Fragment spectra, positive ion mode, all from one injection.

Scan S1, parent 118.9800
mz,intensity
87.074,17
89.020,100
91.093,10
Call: Reads as inorganic or metal-containing ion. A better scan would help confirm this. Confidence 0.78. Eluted at 14.2 min.

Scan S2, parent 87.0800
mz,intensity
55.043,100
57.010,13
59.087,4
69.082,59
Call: Composition C5H11O+; not identified further. A better scan would help confirm this. Some main peaks are unassigned, so the spectrum may be mixed. Eluted at 14.2 min.

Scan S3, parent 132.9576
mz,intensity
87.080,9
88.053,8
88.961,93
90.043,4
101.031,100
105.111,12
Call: Reads as inorganic or metal-containing ion. A better scan would help confirm this. Confidence 0.72. Eluted at 14.2 min.

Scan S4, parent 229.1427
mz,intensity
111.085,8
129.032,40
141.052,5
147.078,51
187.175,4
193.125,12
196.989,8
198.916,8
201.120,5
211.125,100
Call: Ion formula probably C12H21O4+. A better scan would help confirm this. Some main peaks are unassigned, so the spectrum may be mixed. Eluted at 14.2 min.

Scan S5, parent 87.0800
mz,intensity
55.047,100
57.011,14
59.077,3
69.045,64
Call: Composition C5H11O+; not identified further. A better scan would help confirm this. Some main peaks are unassigned, so the spectrum may be mixed. Eluted at 14.2 min.

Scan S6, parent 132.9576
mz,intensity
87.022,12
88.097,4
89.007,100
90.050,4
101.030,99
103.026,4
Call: Reads as inorganic or metal-containing ion. A better scan would help confirm this. Confidence 0.78. Eluted at 14.2 min.

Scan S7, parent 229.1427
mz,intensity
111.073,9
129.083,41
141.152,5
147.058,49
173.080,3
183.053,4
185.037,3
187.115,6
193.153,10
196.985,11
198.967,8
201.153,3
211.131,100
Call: C12H21O4+; most likely C12H20O4 as [M+H]+. No structure assigned. Some main peaks are unassigned, so the spectrum may be mixed. Eluted at 14.2 min.

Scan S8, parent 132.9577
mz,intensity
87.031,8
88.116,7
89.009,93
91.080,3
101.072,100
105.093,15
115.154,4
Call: Reads as inorganic or metal-containing ion. A better scan would help confirm this. Confidence 0.71. Eluted at 14.2 min.

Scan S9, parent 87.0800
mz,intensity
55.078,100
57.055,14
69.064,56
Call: Composition C5H11O+; not identified further. A better scan would help confirm this. Some main peaks are unassigned, so the spectrum may be mixed. Eluted at 14.2 min.

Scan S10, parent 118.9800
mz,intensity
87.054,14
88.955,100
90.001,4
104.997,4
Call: Reads as inorganic or metal-containing ion. A better scan would help confirm this. Confidence 0.78. Eluted at 14.2 min.

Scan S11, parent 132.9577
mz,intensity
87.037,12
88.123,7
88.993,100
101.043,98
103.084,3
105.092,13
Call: Reads as inorganic or metal-containing ion. A better scan would help confirm this. Confidence 0.75. Eluted at 14.3 min.

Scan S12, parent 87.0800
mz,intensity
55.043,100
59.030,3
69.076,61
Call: Composition C5H11O+; not identified further. A better scan would help confirm this. Some main peaks are unassigned, so the spectrum may be mixed. Eluted at 14.3 min.

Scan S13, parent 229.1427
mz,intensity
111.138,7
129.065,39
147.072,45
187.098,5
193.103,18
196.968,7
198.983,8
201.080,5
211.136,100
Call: C12H21O4+; most likely C12H20O4 as [M+H]+. No structure assigned. Some main peaks are unassigned, so the spectrum may be mixed. Eluted at 14.3 min.

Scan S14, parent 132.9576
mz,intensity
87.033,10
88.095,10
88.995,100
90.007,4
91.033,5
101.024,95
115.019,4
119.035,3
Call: Reads as inorganic or metal-containing ion. A better scan would help confirm this. Confidence 0.70. Eluted at 14.3 min.

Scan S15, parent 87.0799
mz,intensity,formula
55.054,100,C4H7+ (loss of CH4O)
57.064,12,
59.050,3,
69.076,74,
Call: C5H11O+; most likely C5H10O as [M+H]+. No structure assigned. A better scan would help confirm this. Confidence 0.77. Eluted at 14.3 min.
Chance of each structure for C5H10O [M+H]+: 0.28 Pentanal, CCCCC=O; 0.10 3-Pentanone, CCC(=O)CC; 0.08 Isovaleraldehyde, CC(C)CC=O; 0.06 2-methylbutanal, CCC(C)C=O; 0.48 something else

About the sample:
Species: Homo sapiens
Acquired on: LTQ Orbitrap Velos (Thermo Scientific)
Study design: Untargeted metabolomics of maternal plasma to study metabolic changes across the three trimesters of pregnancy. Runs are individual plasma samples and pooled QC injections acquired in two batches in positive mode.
Material: maternal plasma
Project: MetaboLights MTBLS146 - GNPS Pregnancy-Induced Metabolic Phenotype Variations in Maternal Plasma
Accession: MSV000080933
